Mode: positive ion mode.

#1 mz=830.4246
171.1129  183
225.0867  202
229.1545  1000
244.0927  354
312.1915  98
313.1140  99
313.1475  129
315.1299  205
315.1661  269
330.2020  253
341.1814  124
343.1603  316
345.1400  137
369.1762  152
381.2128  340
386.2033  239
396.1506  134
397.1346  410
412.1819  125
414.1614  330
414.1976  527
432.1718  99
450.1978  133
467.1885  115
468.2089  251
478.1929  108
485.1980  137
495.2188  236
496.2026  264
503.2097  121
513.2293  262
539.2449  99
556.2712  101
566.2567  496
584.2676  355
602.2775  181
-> Small ions: 171.1129 C8H15N2O2+. No formula scored well. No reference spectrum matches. RT 2.5 min.

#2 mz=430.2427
115.0388  37
123.1167  178 C9H15+
159.0651  73 C7H11O4+ from *CCOC(=O)CCC(=O)OC
176.0916  51 C7H14NO4+
216.1229  1000 C10H18NO4+
217.1263  60
242.1383  37
430.2432  307 C21H36NO8+ (precursor)
-> Likely COC(=O)CCC(=O)OCCN1C(C)(C)CC(OC(=O)CCC(=O)OC)CC1(C)C (C21H35NO8, [M+H]+). Likely class: Carboxylic acids and derivatives. Estimated probability 0.77. RT 3.0 min.
Candidates for C21H35NO8 [M+H]+, with the chance of each: 0.77 COC(=O)CCC(=O)OCCN1C(C)(C)CC(OC(=O)CCC(=O)OC)CC1(C)C; 0.23 none of these

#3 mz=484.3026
156.0419  176 C3H11NO4P+
329.2684  1000 C19H37O4+
330.2718  131
-> Likely formula C22H46NO8P ([M+H]+, ion C22H47NO8P+). Likely class: Glycerophospholipids. Estimated probability 0.76. RT 6.7 min.

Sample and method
Organism or sample type: Streptomyces sp.
MS platform: Q Exactive
Preparation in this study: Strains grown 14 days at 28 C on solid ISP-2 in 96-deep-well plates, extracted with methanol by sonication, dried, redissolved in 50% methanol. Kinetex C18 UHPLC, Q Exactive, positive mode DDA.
Sample: time: 14 days; medium: ISP-2 agar; extract: methanol; material: culture extract; method: C18 reversed phase, positive mode DDA, Q Exactive
Title: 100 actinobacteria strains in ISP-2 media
